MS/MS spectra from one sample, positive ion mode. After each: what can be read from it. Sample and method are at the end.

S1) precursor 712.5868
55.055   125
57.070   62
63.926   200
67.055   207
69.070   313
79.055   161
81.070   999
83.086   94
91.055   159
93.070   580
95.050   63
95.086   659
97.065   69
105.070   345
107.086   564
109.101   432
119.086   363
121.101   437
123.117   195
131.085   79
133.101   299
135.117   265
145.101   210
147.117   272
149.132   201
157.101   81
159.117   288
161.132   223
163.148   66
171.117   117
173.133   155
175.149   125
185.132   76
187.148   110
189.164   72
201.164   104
By mass alone: 173.133 C13H17+, 171.117 C13H15+, 163.148 C12H19+, 161.132 C12H17+, 159.117 C12H15+, 157.101 C12H13+, 149.132 C11H17+, 145.101 C11H13+, 131.085 C10H11+, 123.117 C9H15+, 119.086 C9H11+, 109.101 C8H13+, 107.086 C8H11+, 105.070 C8H9+, 97.065 C6H9O+, 95.086 C7H11+, 95.050 C6H7O+, 93.070 C7H9+, 91.055 C7H7+, 83.086 C6H11+, 81.070 C6H9+, 79.055 C6H7+, 69.070 C5H9+, 67.055 C5H7+, 57.070 C4H9+, 55.055 C4H7+. Often a marker: 91.055 (benzyl or tropylium); isomers are possible. No formula scored well. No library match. Eluted at 530 s.

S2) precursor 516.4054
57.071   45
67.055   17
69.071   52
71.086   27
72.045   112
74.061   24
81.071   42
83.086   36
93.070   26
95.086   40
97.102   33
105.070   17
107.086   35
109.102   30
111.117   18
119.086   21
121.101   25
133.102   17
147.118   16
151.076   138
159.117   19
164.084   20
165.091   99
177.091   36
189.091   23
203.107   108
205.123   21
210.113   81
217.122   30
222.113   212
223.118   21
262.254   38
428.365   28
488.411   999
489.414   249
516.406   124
By mass alone: 72.045 C3H6NO+, 69.071 C5H9+. No formula scored well. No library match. Eluted at 534 s.

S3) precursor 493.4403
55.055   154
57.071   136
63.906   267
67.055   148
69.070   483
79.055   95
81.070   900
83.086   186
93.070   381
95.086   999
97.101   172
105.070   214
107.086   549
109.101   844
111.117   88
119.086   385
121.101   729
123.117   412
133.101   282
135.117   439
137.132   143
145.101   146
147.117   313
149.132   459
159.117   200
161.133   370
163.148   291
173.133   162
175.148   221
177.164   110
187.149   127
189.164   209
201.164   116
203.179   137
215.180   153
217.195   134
By mass alone: 173.133 C13H17+, 163.148 C12H19+, 161.133 C12H17+, 159.117 C12H15+, 149.132 C11H17+, 145.101 C11H13+, 137.132 C10H17+, 123.117 C9H15+, 119.086 C9H11+, 111.117 C8H15+, 109.101 C8H13+, 107.086 C8H11+, 105.070 C8H9+, 97.101 C7H13+, 95.086 C7H11+, 93.070 C7H9+, 83.086 C6H11+, 81.070 C6H9+, 79.055 C6H7+, 69.070 C5H9+, 67.055 C5H7+, 57.071 C4H9+, 55.055 C4H7+. No formula scored well. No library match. Eluted at 527 s.

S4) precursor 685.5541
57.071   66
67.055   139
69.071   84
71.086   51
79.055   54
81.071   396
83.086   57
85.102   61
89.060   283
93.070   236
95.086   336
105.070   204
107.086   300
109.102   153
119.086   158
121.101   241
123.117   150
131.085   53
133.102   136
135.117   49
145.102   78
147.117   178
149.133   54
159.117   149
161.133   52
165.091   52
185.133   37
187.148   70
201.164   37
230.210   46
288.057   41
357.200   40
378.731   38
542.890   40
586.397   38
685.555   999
By mass alone: 161.133 C12H17+, 159.117 C12H15+, 149.133 C11H17+, 145.102 C11H13+, 131.085 C10H11+, 123.117 C9H15+, 119.086 C9H11+, 109.102 C8H13+, 107.086 C8H11+, 105.070 C8H9+, 95.086 C7H11+, 93.070 C7H9+, 89.060 C4H9O2+, 85.102 C6H13+, 81.071 C6H9+, 79.055 C6H7+. Often a marker: 89.060 (polyethylene glycol unit); isomers are possible. No formula scored well. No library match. Eluted at 526 s.

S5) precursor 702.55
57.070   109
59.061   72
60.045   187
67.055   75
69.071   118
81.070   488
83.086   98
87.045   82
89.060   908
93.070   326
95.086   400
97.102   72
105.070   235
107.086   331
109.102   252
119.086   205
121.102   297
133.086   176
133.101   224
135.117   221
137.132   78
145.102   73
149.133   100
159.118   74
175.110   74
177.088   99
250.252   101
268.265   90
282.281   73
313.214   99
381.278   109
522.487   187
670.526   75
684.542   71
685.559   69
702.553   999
By mass alone: 149.133 C11H17+, 145.102 C11H13+, 137.132 C10H17+, 119.086 C9H11+, 109.102 C8H13+, 107.086 C8H11+, 105.070 C8H9+, 97.102 C7H13+, 95.086 C7H11+, 93.070 C7H9+, 89.060 C4H9O2+, 87.045 C4H7O2+, 83.086 C6H11+, 81.070 C6H9+, 69.071 C5H9+, 60.045 C2H6NO+, 59.061 C2H7N2+, 57.070 C4H9+. Often a marker: 89.060 (polyethylene glycol unit); isomers are possible. No formula scored well. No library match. Eluted at 534 s.

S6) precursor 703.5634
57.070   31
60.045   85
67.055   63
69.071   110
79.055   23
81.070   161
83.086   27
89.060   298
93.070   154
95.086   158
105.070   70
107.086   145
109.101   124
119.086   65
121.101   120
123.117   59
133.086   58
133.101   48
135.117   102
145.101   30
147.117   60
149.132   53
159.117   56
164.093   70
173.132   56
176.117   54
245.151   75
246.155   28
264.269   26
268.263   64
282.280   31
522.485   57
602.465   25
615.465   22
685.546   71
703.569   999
By mass alone: 164.093 C7H10N5+, 159.117 C12H15+, 149.132 C11H17+, 145.101 C11H13+, 123.117 C9H15+, 119.086 C9H11+, 109.101 C8H13+, 107.086 C8H11+, 105.070 C8H9+, 95.086 C7H11+, 93.070 C7H9+, 89.060 C4H9O2+, 83.086 C6H11+, 81.070 C6H9+, 79.055 C6H7+, 69.071 C5H9+, 67.055 C5H7+, 60.045 C2H6NO+, 57.070 C4H9+. Often a marker: 89.060 (polyethylene glycol unit); isomers are possible. No formula scored well. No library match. Eluted at 528 s.

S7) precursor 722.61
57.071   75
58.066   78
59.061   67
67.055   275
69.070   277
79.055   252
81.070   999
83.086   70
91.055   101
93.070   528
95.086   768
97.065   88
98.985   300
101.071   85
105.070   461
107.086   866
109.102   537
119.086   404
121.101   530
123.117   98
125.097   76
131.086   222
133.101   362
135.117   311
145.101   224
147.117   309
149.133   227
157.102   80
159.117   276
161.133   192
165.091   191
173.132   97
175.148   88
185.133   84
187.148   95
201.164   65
By mass alone: 173.132 C13H17+, 161.133 C12H17+, 159.117 C12H15+, 149.133 C11H17+, 145.101 C11H13+, 131.086 C10H11+, 125.097 C8H13O+, 123.117 C9H15+, 119.086 C9H11+, 109.102 C8H13+, 107.086 C8H11+, 105.070 C8H9+, 101.071 C4H9N2O+, 97.065 C6H9O+, 95.086 C7H11+, 93.070 C7H9+, 91.055 C7H7+, 83.086 C6H11+, 81.070 C6H9+, 79.055 C6H7+, 69.070 C5H9+, 67.055 C5H7+. No formula scored well. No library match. Eluted at 531 s.

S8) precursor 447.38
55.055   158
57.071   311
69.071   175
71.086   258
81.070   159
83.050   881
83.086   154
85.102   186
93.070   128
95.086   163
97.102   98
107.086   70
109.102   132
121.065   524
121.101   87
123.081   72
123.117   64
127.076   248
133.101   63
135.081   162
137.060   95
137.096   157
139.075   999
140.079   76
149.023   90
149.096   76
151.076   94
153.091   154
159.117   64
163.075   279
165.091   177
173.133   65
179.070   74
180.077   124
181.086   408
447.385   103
By mass alone: 173.133 C13H17+, 159.117 C12H15+, 149.096 C10H13O+, 137.096 C9H13O+, 135.081 C9H11O+, 127.076 C7H11O2+, 123.117 C9H15+, 123.081 C8H11O+, 121.065 C8H9O+, 109.102 C8H13+, 107.086 C8H11+, 97.102 C7H13+, 95.086 C7H11+, 93.070 C7H9+, 85.102 C6H13+, 83.086 C6H11+, 83.050 C5H7O+, 81.070 C6H9+, 71.086 C5H11+, 69.071 C5H9+. No formula scored well. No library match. Eluted at 529 s.

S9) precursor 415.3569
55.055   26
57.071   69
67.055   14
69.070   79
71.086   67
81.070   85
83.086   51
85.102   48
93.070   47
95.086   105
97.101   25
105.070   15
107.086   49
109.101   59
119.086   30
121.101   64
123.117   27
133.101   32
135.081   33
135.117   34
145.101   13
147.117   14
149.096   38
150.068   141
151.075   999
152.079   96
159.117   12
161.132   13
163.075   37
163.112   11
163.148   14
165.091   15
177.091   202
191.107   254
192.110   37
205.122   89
By mass alone: 109.101 C8H13+, 95.086 C7H11+, 83.086 C6H11+, 81.070 C6H9+, 71.086 C5H11+, 69.070 C5H9+. No formula scored well. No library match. Eluted at 537 s.

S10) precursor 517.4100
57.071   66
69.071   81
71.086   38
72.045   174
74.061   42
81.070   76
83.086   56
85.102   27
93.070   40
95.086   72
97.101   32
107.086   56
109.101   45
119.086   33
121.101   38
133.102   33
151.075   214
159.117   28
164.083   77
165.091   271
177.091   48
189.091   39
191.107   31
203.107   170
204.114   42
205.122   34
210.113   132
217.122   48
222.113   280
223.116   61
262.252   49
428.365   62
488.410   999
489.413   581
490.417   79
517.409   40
By mass alone: 107.086 C8H11+, 95.086 C7H11+, 83.086 C6H11+, 81.070 C6H9+, 72.045 C3H6NO+, 69.071 C5H9+. No formula scored well. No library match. Eluted at 535 s.

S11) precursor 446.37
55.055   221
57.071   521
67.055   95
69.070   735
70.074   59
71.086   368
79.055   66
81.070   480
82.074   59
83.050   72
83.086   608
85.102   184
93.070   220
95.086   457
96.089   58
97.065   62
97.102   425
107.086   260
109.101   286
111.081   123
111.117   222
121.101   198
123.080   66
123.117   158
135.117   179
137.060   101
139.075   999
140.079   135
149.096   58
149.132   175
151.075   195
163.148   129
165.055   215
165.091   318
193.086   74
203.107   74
By mass alone: 163.148 C12H19+, 149.132 C11H17+, 149.096 C10H13O+, 123.117 C9H15+, 123.080 C8H11O+, 111.117 C8H15+, 111.081 C7H11O+, 109.101 C8H13+, 107.086 C8H11+, 97.102 C7H13+, 97.065 C6H9O+, 95.086 C7H11+, 93.070 C7H9+, 85.102 C6H13+, 83.086 C6H11+, 83.050 C5H7O+, 81.070 C6H9+, 79.055 C6H7+, 71.086 C5H11+, 69.070 C5H9+, 67.055 C5H7+, 55.055 C4H7+. No formula scored well. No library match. Eluted at 537 s.

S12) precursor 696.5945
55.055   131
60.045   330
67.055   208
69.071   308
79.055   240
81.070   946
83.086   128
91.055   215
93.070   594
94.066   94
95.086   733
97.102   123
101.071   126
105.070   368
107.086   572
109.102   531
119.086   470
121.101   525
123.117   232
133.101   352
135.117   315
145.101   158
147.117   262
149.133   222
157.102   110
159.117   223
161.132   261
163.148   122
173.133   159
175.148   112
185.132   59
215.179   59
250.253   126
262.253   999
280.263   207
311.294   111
By mass alone: 173.133 C13H17+, 163.148 C12H19+, 159.117 C12H15+, 157.102 C12H13+, 149.133 C11H17+, 145.101 C11H13+, 123.117 C9H15+, 119.086 C9H11+, 109.102 C8H13+, 107.086 C8H11+, 105.070 C8H9+, 101.071 C4H9N2O+, 97.102 C7H13+, 95.086 C7H11+, 94.066 C6H8N+, 93.070 C7H9+, 91.055 C7H7+, 83.086 C6H11+, 81.070 C6H9+, 79.055 C6H7+, 69.071 C5H9+, 67.055 C5H7+, 55.055 C4H7+. Often a marker: 91.055 (benzyl or tropylium); isomers are possible. No formula scored well. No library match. Eluted at 533 s.

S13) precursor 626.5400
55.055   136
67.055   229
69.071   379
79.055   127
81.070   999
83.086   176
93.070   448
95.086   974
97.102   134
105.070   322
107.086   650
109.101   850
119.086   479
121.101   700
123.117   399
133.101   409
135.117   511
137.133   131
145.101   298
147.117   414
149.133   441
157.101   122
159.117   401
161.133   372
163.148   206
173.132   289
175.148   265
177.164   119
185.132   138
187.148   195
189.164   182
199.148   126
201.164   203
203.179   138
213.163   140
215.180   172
By mass alone: 173.132 C13H17+, 163.148 C12H19+, 161.133 C12H17+, 159.117 C12H15+, 157.101 C12H13+, 149.133 C11H17+, 145.101 C11H13+, 137.133 C10H17+, 123.117 C9H15+, 119.086 C9H11+, 109.101 C8H13+, 107.086 C8H11+, 105.070 C8H9+, 97.102 C7H13+, 95.086 C7H11+, 93.070 C7H9+, 83.086 C6H11+, 81.070 C6H9+, 79.055 C6H7+, 69.071 C5H9+, 67.055 C5H7+. No formula scored well. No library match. Eluted at 535 s.

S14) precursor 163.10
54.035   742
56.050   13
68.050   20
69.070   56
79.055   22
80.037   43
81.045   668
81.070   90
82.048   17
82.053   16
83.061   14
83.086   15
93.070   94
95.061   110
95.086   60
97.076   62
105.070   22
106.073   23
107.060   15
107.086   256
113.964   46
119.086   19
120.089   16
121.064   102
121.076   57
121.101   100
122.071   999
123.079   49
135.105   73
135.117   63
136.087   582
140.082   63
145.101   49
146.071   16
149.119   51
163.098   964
By mass alone: 107.086 C8H11+, 95.086 C7H11+, 95.061 C5H7N2+, 93.070 C7H9+, 81.045 C4H5N2+, 69.070 C5H9+. No formula scored well. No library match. Eluted at 532 s.

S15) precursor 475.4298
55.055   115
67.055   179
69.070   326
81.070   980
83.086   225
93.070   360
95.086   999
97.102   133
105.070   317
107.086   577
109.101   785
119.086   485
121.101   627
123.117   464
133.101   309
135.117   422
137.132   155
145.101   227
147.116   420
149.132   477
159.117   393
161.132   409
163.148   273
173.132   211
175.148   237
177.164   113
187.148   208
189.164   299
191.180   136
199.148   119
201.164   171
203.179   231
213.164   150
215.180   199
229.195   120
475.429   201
By mass alone: 173.132 C13H17+, 163.148 C12H19+, 161.132 C12H17+, 159.117 C12H15+, 149.132 C11H17+, 145.101 C11H13+, 137.132 C10H17+, 123.117 C9H15+, 119.086 C9H11+, 109.101 C8H13+, 107.086 C8H11+, 105.070 C8H9+, 97.102 C7H13+, 95.086 C7H11+, 93.070 C7H9+, 83.086 C6H11+, 81.070 C6H9+, 69.070 C5H9+, 67.055 C5H7+, 55.055 C4H7+. No formula scored well. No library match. Eluted at 527 s.

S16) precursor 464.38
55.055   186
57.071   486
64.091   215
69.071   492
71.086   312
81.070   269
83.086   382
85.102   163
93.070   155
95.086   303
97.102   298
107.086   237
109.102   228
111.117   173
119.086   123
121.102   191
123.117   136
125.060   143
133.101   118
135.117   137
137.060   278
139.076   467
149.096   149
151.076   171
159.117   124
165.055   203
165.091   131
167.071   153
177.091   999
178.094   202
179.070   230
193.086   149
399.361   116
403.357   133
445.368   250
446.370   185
Ion formula C29H51O4+; adduct and structure open. The selected precursor is its M+1 isotope peak. Estimated probability 0.90. Eluted at 532 s.

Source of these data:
Species: Euphorbiaceae
Mass spectrometer: Q-Exactive Plus
Study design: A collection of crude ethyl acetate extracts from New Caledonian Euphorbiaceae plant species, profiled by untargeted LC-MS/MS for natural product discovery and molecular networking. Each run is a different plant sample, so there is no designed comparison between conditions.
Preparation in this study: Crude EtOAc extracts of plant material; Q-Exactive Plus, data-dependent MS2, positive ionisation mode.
Extract: ethyl acetate
Material: plant crude extract
Method: Q-Exactive Plus, ddMS2, positive mode
Setting: New Caledonia
Dataset: New Caledonian Euphorbiaceae part1
Keywords: euphorbiaceae, new-caledonia
MassIVE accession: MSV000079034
